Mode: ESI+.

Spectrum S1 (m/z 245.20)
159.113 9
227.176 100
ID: Likely inorganic or metal-containing ion. This scan alone may not settle the call. RT 875 s.

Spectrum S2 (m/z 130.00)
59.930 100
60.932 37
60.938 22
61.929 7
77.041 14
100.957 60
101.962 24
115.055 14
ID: Likely inorganic or metal-containing ion. RT 880 s.

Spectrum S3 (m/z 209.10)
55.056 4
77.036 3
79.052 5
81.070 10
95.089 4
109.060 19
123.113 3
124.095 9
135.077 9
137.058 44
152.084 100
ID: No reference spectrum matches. Formula: undetermined. By mass alone: 81.070 C6H9+. RT 875 s.

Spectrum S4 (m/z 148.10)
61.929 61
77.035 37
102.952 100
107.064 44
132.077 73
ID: Likely inorganic or metal-containing ion. This scan alone may not settle the call. RT 876 s.

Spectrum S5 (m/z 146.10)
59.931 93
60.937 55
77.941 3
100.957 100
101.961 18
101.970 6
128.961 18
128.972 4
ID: Likely inorganic or metal-containing ion. RT 877 s.

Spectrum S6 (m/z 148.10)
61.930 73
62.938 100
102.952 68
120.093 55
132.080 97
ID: Likely inorganic or metal-containing ion. This scan alone may not settle the call. RT 879 s.

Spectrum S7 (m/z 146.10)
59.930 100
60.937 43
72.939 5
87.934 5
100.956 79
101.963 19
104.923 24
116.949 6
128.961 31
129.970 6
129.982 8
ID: Likely inorganic or metal-containing ion. RT 879 s.

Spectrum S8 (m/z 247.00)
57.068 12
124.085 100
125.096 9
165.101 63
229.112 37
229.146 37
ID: Likely inorganic or metal-containing ion. This scan alone may not settle the call. RT 878 s.

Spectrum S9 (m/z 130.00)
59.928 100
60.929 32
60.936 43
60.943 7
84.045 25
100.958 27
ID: Likely inorganic or metal-containing ion. RT 877 s.

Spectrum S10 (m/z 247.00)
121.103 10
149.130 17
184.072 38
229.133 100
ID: Likely inorganic or metal-containing ion. This scan alone may not settle the call. RT 875 s.

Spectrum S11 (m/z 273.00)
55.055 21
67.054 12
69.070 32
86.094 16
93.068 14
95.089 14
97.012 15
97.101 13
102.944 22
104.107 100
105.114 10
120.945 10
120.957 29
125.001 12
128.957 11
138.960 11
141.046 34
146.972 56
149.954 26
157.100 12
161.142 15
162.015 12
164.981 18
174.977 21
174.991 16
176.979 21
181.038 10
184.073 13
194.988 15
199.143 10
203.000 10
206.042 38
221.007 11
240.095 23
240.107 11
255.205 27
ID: Likely inorganic or metal-containing ion. This scan alone may not settle the call. RT 875 s.

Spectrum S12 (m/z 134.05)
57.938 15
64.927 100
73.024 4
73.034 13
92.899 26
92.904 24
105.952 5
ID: Likely inorganic or metal-containing ion. RT 879 s.

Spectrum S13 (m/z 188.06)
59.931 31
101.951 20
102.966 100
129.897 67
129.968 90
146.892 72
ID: Likely inorganic or metal-containing ion. This scan alone may not settle the call. RT 878 s.

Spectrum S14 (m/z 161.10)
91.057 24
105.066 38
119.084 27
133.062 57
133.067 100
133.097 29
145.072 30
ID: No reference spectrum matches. Formula: undetermined. RT 879 s.

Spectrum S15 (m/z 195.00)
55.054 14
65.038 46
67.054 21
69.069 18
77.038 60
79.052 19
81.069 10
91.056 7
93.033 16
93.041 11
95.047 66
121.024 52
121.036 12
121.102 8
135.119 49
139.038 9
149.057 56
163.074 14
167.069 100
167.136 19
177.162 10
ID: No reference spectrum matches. Formula: undetermined. RT 877 s.

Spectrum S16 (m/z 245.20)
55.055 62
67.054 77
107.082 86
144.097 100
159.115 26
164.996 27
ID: Likely inorganic or metal-containing ion. This scan alone may not settle the call. RT 878 s.

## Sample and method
Organism: Mus musculus
Acquired on: ABI Sciex 5600 TripleTOF
Preparation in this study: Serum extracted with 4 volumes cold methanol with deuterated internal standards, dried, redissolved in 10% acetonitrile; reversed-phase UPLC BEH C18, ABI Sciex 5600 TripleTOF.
Material: serum
Genotype: Ahr knockout (Ahr-/-)
Treatment: none (chow diet)
Run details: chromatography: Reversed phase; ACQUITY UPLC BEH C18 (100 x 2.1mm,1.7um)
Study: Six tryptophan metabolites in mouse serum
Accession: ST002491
